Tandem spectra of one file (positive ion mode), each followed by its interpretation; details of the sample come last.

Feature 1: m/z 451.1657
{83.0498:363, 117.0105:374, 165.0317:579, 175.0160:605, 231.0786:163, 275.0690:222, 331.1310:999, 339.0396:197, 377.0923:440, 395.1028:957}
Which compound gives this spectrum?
Ion formula probably C19H33O8P2+. Estimated probability 0.61. RT 883 s.
Peak assignments: 83.0498 = C5H7O+ | 165.0317 = C5H10O4P+ | 175.0160 = C6H8O4P+ | 231.0786 = C10H16O4P+ | 377.0923 = C15H23O7P2+ (loss of C4H10O) | 395.1028 = C15H25O8P2+ (loss of C4H8)

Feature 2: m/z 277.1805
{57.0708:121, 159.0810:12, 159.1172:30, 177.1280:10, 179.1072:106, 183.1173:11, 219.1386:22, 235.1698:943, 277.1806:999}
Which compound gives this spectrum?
Tentatively (2,6-ditert-butyl-4-formylphenyl) acetate, CC(=O)Oc1c(C(C)(C)C)cc(C=O)cc1C(C)(C)C or a related isomer (C17H24O3, [M+H]+). Estimated probability 0.51. RT 905 s.
Ranked candidates for C17H24O3 [M+H]+: (2,6-ditert-butyl-4-formylphenyl) acetate, CC(=O)Oc1c(C(C)(C)C)cc(C=O)cc1C(C)(C)C 35% | (2,4-ditert-butyl-6-formylphenyl) acetate, CC(=O)Oc1c(C=O)cc(C(C)(C)C)cc1C(C)(C)C 5% | (3,6-ditert-butyl-2-formylphenyl) acetate, CC(=O)Oc1c(C(C)(C)C)ccc(C(C)(C)C)c1C=O 3% | CC(=O)OC=C1C=C(C(C)(C)C)C(=O)C(C(C)(C)C)=C1 3% | none of these 54%
Peak assignments: 57.0708 = C4H9+ | 179.1072 = C11H15O2+ (loss of C6H10O) | 235.1698 = C15H23O2+ (loss of C2H2O) | 277.1806 = C17H25O3+ precursor

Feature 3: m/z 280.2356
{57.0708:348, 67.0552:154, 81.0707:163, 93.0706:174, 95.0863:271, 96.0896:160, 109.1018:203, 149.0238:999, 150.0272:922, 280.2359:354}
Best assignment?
Ion formula C18H31O2+; adduct and structure open. The selected precursor is its M+1 isotope peak. RT 892 s.

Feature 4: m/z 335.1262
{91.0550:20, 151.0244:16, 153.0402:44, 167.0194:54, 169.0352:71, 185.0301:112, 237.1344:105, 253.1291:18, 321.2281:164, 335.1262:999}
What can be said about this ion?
Ion formula C19H20NaO4+; adduct and structure open. This ion alone may not settle the call. RT 895 s.

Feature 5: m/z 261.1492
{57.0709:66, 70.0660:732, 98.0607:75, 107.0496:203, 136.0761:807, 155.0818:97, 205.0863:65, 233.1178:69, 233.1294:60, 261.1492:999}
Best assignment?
Fragments with one fitting formula: 107.0496 C7H7O+, 98.0607 C5H8NO+. No formula scored well. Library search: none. RT 881 s.

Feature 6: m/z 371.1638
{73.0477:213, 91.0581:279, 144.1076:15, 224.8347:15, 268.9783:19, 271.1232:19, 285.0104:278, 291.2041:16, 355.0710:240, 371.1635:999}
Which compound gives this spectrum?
Likely siloxane background ion. Estimated probability 0.95. RT 877 s.

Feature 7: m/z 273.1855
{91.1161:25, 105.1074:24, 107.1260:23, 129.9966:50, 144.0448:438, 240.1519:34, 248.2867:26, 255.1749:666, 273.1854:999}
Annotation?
[M+H]+ of C18H24O2, probably Galaxolidone, CC1COC(=O)c2cc3c(cc21)C(C)(C)C(C)C3(C)C. Estimated probability 0.77. RT 906 s.
Ranked candidates for C18H24O2 [M+H]+: Galaxolidone, CC1COC(=O)c2cc3c(cc21)C(C)(C)C(C)C3(C)C 77% | none of these 23%
Peak assignments: 255.1749 = C18H23O+ (loss of H2O) | 273.1854 = C18H25O2+ precursor

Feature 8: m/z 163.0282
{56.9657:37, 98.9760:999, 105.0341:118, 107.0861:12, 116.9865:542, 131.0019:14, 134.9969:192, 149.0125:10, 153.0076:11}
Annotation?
Likely inorganic or metal-containing ion. Estimated probability 0.80. RT 882 s.

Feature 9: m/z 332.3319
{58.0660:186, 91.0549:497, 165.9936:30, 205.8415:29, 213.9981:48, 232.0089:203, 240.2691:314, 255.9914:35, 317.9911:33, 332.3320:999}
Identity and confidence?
Tentatively Benzyl-dimethyl-tetradecylammonium, CCCCCCCCCCCCCC[N+](C)(C)Cc1ccccc1 or a related isomer (C23H42N, [M]+). Likely class: Benzene and substituted derivatives. A better scan would help confirm this. Estimated probability 0.55. RT 877 s.
Ranked candidates for C23H42N [M]+: Benzyl-dimethyl-tetradecylammonium, CCCCCCCCCCCCCC[N+](C)(C)Cc1ccccc1 55% | none of these 45%
Peak assignments: 58.0660 = C3H8N+ | 91.0549 = C7H7+ | 240.2691 = C16H34N+ (loss of C7H8) | 332.3320 = C23H42N+ precursor

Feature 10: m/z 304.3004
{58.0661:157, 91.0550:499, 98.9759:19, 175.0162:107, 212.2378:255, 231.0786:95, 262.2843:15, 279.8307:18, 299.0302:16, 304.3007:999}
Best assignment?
Tentatively Benzododecinium, CCCCCCCCCCCC[N+](C)(C)Cc1ccccc1 or a related isomer (C21H38N, [M]+). A better scan would help confirm this. Estimated probability 0.64. RT 898 s.
Ranked candidates for C21H38N [M]+: Benzododecinium, CCCCCCCCCCCC[N+](C)(C)Cc1ccccc1 30% | none of these 70%
Peak assignments: 58.0661 = C3H8N+ | 91.0550 = C7H7+ | 212.2378 = C14H30N+ (loss of C7H8) | 304.3007 = C21H38N+ precursor

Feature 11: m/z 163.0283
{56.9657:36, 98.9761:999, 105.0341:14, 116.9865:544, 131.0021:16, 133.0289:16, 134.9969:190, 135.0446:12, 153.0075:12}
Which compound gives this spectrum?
Likely inorganic or metal-containing ion. Estimated probability 0.80. RT 902 s.

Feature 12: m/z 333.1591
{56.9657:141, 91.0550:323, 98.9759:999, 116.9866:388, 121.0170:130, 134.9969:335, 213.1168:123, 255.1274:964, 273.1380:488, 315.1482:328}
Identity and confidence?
Precursor loses H2O to 315.1482, C2H4O2 to 273.1380. Fragments with one fitting formula: 91.0550 C7H7+. Possible markers: 91.0550 (benzyl or tropylium). No formula scored well. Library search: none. RT 875 s.

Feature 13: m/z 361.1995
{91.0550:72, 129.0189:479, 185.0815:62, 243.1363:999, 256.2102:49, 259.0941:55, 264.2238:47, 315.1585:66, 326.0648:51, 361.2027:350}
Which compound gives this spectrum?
Ion formula probably C19H30NaO5+. This ion alone may not settle the call. Estimated probability 0.88. RT 907 s.
Peak assignments: 91.0550 = C7H7+ | 129.0189 = C5H5O4+ | 185.0815 = C9H13O4+ (loss of C10H17NaO) | 243.1363 = C14H20NaO2+ (loss of C5H10O3) | 259.0941 = C13H16NaO4+ (loss of C6H14O) | 315.1585 = C17H24NaO4+ (loss of C2H6O) | 361.2027 = C19H30NaO5+ precursor

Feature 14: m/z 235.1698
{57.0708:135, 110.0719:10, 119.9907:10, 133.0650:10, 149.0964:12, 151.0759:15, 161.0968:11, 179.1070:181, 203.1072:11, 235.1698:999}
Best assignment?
Likely formula C15H22O2 ([M+H]+, ion C15H23O2+). Estimated probability 0.89. RT 881 s.
Ranked candidates for C15H22O2 [M+H]+: CCc1ccc(C(=O)OC(CC)C(C)C)cc1 6% | 3,5-Ditert-butyl-4-hydroxybenzaldehyde, CC(C)(C)c1cc(C=O)cc(C(C)(C)C)c1O 5% | none of these 89%
Peak assignments: 57.0708 = C4H9+ (loss of C11H14O2) | 133.0650 = C9H9O+ (loss of C6H14O) | 149.0964 = C10H13O+ (loss of C5H10O) | 151.0759 = C9H11O2+ (loss of C6H12) | 161.0968 = C11H13O+ (loss of C4H10O) | 179.1070 = C11H15O2+ (loss of C4H8) | 235.1698 = C15H23O2+ precursor

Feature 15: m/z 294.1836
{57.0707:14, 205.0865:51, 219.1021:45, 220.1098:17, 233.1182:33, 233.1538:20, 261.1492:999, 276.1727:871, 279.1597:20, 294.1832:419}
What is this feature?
Precursor loses H2O to 276.1727. Candidate ion formulas, none certain: C18H25NNaO+ 0.08. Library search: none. RT 879 s.

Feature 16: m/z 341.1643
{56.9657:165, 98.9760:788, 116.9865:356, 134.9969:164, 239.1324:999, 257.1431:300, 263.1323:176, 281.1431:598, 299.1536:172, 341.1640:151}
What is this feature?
Likely calcium adduct ion: CaC16H29O5+. Estimated probability 0.50. RT 903 s.

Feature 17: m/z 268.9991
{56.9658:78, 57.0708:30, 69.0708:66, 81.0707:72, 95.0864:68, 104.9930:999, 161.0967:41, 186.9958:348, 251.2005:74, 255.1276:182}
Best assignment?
Likely salt cluster ion: C6H9O6Na4+. Estimated probability 0.97. RT 873 s.

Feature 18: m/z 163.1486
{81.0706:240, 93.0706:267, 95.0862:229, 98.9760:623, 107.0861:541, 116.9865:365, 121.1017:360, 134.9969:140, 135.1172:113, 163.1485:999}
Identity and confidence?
Ion formula probably C12H19+. Estimated probability 0.59. RT 873 s.
Peak assignments: 81.0706 = C6H9+ (loss of C6H10) | 93.0706 = C7H9+ (loss of C5H10) | 95.0862 = C7H11+ (loss of C5H8) | 107.0861 = C8H11+ (loss of C4H8) | 121.1017 = C9H13+ (loss of C3H6) | 135.1172 = C10H15+ (loss of C2H4) | 163.1485 = C12H19+ precursor

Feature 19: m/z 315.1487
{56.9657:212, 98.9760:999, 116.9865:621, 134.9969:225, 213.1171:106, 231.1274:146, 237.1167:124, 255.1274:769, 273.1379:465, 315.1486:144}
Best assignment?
Likely calcium adduct ion: CaC14H27O5+. Estimated probability 0.83. RT 873 s.

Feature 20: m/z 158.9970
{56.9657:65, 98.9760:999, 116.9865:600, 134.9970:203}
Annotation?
Likely inorganic or metal-containing ion. Estimated probability 0.80. RT 908 s.

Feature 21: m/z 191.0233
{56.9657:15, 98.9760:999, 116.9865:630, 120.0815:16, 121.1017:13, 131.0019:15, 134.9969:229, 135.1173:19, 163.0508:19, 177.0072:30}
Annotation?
Likely calcium adduct ion: CaC5H11O5+. Estimated probability 0.88. RT 886 s.

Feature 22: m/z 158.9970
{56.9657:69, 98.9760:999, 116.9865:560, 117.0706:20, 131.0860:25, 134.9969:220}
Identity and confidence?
Likely inorganic or metal-containing ion. Estimated probability 0.80. RT 883 s.

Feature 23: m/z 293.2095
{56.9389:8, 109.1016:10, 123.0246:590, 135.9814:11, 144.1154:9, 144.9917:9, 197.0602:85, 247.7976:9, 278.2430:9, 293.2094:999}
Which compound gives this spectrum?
Ion formula C16H30NaO3+; adduct and structure open. This ion alone may not settle the call. RT 910 s.

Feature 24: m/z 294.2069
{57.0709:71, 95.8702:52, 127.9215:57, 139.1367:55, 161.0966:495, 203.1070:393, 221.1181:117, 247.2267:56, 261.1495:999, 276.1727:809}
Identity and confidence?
Ion formula probably C17H28NO3+. Estimated probability 0.75. RT 904 s.
Peak assignments: 57.0709 = C4H9+ | 161.0966 = C11H13O+ (loss of C6H15NO2) | 221.1181 = C13H17O3+ (loss of C4H11N) | 276.1727 = C17H24O3+•

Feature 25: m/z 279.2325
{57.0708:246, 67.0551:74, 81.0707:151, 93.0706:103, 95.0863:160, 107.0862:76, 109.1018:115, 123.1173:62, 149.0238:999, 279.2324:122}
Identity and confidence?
Ion formula C18H31O2+; adduct and structure open. Some main peaks are unassigned, so the spectrum may be mixed. RT 891 s.

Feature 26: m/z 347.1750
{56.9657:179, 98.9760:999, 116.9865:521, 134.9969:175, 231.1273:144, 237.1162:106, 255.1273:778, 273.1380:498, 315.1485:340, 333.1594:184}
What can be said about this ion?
Likely calcium adduct ion: CaC15H31O6+. Estimated probability 0.73. RT 875 s.

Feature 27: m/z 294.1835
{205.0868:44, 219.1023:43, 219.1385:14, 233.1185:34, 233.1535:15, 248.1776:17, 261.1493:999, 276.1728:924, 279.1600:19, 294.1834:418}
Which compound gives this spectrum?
Precursor loses H2O to 276.1728. Candidate ion formulas, none certain: C18H25NNaO+ 0.08. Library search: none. RT 907 s.

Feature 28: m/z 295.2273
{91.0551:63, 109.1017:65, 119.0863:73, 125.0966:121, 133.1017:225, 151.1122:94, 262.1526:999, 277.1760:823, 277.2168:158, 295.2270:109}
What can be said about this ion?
Ion formula probably C18H31O3+. Some main peaks are unassigned, so the spectrum may be mixed. RT 882 s.

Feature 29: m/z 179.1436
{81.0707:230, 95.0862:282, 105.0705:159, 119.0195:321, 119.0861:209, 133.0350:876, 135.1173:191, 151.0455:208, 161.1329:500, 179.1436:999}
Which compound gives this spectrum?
Ion formula C12H19O+; adduct and structure open. RT 880 s.

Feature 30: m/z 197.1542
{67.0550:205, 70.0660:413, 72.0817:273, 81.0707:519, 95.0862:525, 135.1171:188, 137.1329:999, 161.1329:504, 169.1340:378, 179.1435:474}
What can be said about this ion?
Precursor loses H2O to 179.1435, 2 H2O to 161.1329, C2H4O2 to 137.1329. Fragments with one fitting formula: 169.1340 C9H17N2O+, 137.1329 C10H17+, 135.1171 C10H15+, 95.0862 C7H11+, 81.0707 C6H9+. No formula scored well. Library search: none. RT 892 s.

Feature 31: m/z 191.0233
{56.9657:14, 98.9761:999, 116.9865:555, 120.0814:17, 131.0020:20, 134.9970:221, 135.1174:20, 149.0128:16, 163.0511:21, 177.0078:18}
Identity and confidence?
Likely calcium adduct ion: CaC5H11O5+. Estimated probability 0.88. RT 908 s.

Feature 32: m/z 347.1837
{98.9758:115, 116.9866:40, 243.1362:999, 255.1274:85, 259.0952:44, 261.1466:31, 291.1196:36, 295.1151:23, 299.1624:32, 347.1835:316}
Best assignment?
Likely formula C18H28O5 ([M+Na]+, ion C18H28NaO5+). Estimated probability 0.71. RT 880 s.
Peak assignments: 243.1362 = C14H20NaO2+ (loss of C4H8O3) | 259.0952 = C13H16NaO4+ (loss of C5H12O) | 347.1835 = C18H28NaO5+ precursor

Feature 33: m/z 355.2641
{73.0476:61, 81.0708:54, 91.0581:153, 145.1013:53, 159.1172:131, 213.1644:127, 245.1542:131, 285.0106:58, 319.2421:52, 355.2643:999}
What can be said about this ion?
Ion formula probably C24H35O2+. Estimated probability 0.80. RT 887 s.
Ranked candidates for C24H34O2 [M+H]+: CC12CCC(O)CC1=CC(=O)C1C2CCC2(C)C(C3=CCCC3)CCC12 5% | C#CCC(C)C1CCC2C(=CC=C3CC(O)CC(O)C3=C)CCCC21C 4% | C=C1C(=CC=C2CCCC3(C(C)CC#CC)CCCC23)CC(O)CC1O 3% | none of these 88%
Peak assignments: 81.0708 = C6H9+ | 145.1013 = C11H13+ | 159.1172 = C12H15+ (loss of C12H20O2) | 213.1644 = C16H21+ (loss of C8H14O2) | 245.1542 = C16H21O2+ (loss of C8H14) | 355.2643 = C24H35O2+ precursor

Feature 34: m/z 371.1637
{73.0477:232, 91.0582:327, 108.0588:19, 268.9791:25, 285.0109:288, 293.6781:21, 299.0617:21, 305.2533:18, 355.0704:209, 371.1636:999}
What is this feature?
Likely siloxane background ion. Estimated probability 0.95. RT 898 s.

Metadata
Organism: Pseudomonas frederiksbergensis
Mass spectrometer: Q Exactive
Preparation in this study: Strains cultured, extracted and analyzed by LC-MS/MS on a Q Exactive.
This injection: strain: OS210
Data set: Tiny Earth JGI strains Batch 1
Tags: Tiny Earth, JGI, Antibiotic Discovery
